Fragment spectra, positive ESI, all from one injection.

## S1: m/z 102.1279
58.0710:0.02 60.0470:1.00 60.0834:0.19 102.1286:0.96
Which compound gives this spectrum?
Tentative composition C6H16N+. RT 185 s.

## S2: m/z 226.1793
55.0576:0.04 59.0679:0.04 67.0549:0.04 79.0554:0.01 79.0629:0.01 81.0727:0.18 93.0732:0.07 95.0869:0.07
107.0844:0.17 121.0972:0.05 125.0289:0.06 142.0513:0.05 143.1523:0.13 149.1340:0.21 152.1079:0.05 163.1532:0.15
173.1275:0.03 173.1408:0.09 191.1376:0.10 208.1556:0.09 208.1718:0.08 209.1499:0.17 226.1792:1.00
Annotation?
The ion is C13H24NO2+. RT 185 s.

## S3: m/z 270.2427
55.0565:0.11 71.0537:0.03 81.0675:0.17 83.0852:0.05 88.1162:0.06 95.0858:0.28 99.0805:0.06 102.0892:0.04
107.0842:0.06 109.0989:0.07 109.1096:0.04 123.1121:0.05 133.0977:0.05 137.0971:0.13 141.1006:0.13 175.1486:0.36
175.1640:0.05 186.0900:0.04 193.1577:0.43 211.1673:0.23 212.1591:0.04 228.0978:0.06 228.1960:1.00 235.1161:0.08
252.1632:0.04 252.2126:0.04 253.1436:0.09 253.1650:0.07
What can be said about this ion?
Tentative composition C16H32NO2+. This scan alone may not settle the call. (p = 0.88). RT 183 s.
Fragment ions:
228.1960 C13H26NO2+ loss of C3H6
193.1577 C13H21O+ loss of C3H11NO
175.1486 C13H19+ loss of C3H13NO2
137.0971 C9H13O+
99.0805 C6H11O+
95.0858 C7H11+
83.0852 C6H11+

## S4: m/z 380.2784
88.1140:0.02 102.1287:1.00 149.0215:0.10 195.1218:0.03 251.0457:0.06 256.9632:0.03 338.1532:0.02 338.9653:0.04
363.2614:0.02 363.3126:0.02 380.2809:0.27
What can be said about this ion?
Low-mass fragments fit 102.1287 C6H16N+. Tentative formulas, best first: C22H38NO4+ 0.29. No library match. RT 204 s.

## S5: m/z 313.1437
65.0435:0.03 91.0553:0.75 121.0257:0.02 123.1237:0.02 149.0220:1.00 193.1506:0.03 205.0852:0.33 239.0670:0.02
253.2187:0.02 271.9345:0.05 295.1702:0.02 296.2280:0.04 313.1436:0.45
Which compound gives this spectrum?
Tentative composition C19H21O4+. The call may need more than this one scan. (p = 0.67). RT 193 s.
Fragment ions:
313.1436 C19H21O4+ precursor
205.0852 C12H13O3+
91.0553 C7H7+
Chance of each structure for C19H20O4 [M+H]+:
Benzyl butyl phthalate, CCCCOC(=O)c1ccccc1C(=O)OCc1ccccc1 (0.56)
something else (0.44)

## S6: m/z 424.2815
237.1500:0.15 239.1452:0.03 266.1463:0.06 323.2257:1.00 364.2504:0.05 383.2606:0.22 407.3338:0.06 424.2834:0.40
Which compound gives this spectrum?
Tentative formulas, best first: C27H38NO3+ 0.12. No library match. RT 199 s.

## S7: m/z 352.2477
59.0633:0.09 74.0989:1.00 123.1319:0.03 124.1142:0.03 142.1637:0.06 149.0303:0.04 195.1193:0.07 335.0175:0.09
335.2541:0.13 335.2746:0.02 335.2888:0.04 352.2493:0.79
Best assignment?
Tentative composition C20H34NO4+. The call may need more than this one scan. RT 186 s.

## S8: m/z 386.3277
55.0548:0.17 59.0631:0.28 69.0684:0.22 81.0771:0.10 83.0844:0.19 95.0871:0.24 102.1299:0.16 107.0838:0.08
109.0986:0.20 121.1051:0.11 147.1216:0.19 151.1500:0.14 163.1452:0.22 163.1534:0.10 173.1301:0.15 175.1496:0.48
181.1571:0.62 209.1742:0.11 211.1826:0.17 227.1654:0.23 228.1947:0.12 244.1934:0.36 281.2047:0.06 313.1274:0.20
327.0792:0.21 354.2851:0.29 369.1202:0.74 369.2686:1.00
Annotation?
Tentative composition C22H44NO4+. This scan alone may not settle the call. RT 201 s.

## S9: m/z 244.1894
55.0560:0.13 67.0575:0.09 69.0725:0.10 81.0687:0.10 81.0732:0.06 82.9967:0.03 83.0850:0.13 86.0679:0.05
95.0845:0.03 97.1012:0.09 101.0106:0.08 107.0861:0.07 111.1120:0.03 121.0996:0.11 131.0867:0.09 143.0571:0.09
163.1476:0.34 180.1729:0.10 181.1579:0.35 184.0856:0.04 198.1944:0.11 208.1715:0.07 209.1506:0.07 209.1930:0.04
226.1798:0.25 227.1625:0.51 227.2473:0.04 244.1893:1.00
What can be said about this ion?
The ion is C13H26NO3+. RT 196 s.

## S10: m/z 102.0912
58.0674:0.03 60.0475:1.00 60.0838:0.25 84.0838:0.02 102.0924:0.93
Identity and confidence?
Tentative composition C5H12NO+. RT 195 s.

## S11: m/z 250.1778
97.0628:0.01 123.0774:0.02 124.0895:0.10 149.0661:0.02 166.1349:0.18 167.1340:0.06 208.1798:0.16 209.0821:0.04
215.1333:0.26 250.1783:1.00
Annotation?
The ion is C13H25NNaO2+. Another ion of the same compound would help confirm this. RT 198 s.

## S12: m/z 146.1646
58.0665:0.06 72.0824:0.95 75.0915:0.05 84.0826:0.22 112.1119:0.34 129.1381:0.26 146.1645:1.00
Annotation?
Tentative composition C7H20N3+. This scan alone may not settle the call. Much of the strong signal is not assigned to this ion. RT 196 s.

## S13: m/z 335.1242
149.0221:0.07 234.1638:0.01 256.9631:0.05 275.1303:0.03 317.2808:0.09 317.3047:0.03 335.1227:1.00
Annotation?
The ion is C19H20NaO4+. Another ion of the same compound would help confirm this. RT 186 s.

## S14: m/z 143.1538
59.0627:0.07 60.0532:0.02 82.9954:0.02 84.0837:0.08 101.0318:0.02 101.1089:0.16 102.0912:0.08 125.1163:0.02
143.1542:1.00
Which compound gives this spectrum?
Tentative composition C8H19N2+. The call may need more than this one scan. RT 180 s.

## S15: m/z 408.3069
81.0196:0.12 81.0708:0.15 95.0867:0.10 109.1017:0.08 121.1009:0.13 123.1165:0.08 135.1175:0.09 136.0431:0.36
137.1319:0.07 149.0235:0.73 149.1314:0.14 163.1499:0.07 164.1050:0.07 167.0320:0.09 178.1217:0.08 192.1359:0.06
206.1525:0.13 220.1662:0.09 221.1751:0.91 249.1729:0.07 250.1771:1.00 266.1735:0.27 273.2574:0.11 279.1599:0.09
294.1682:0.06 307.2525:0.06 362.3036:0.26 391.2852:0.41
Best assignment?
Mass differences fit CH2O2 to 362.3036. Low-mass fragments fit 137.1319 C10H17+, 135.1175 C10H15+, 123.1165 C9H15+, 121.1009 C9H13+, 109.1017 C8H13+, 81.0708 C6H9+. No formula scored well. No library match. RT 197 s.

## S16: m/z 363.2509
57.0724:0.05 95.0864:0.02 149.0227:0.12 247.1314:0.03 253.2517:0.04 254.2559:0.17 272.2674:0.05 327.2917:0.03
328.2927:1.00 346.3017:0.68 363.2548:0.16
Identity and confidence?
Tentative composition C22H35O4+. Much of the strong signal is not assigned to this ion. RT 189 s.

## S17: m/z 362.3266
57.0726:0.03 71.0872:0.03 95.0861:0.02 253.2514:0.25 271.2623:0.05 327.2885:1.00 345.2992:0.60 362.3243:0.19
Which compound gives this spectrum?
Probably MG 17:0, C20H40O4, as [M+NH4]+. (p = 0.83). RT 189 s.
Fragment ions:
362.3243 C20H44NO4+ precursor
345.2992 C20H41O4+ loss of NH3
327.2885 C20H39O3+ loss of H2O + NH3
271.2623 C17H35O2+ loss of C3H9NO2
253.2514 C17H33O+

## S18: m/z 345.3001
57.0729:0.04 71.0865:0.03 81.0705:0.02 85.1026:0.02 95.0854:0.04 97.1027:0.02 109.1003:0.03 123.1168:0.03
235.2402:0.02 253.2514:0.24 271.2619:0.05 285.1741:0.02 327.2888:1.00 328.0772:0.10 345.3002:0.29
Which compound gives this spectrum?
A weak lead: MG 17:0, C20H40O4, [M+H]+. (p = 0.62). RT 188 s.
Fragment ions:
345.3002 C20H41O4+ precursor
327.2888 C20H39O3+ loss of H2O
271.2619 C17H35O2+ loss of C3H6O2
253.2514 C17H33O+ loss of C3H8O3
95.0854 C7H11+

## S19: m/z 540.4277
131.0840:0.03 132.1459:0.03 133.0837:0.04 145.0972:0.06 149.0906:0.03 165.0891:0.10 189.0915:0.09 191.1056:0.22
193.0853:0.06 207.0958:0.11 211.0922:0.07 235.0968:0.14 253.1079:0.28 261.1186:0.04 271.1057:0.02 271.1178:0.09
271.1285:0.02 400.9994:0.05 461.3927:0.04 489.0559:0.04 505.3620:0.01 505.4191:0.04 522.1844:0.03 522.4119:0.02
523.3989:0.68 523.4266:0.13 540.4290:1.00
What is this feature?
Tentative composition C31H58NO6+. (p = 0.69). RT 200 s.
Fragment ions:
540.4290 C31H58NO6+ precursor
523.4266 C31H57NO5+•
523.3989 C31H55O6+ loss of NH3
271.1178 C13H19O6+
253.1079 C13H17O5+
235.0968 C13H15O4+
193.0853 C11H13O3+
191.1056 C12H15O2+
189.0915 C12H13O2+

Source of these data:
Species: Homo sapiens
Medium: delipidated serum DMEM
Treatment: BSA-oleic acid
Genotype: mock
Method: positive mode QTOF
Dose: 200 uM
Strain: HuH-7_Lok
Material: cells
Time: 24 hours
Project: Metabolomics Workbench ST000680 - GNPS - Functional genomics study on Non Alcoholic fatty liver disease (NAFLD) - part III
Keywords: Metabolomics Workbench, ST000680, MS analysis
